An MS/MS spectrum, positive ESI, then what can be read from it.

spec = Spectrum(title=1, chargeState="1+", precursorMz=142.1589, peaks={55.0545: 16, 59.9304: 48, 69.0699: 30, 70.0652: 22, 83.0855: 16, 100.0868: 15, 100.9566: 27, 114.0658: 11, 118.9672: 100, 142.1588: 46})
Ion formula C9H20N+; adduct and structure open. This scan alone may not settle the call. Eluted at 5.6 min.

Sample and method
Organism or sample type: Mus musculus
MS platform: Q Exactive
Method: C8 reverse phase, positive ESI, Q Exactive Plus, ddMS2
Material: stomach tissue
Title: Mice GIMap Stomach Positive
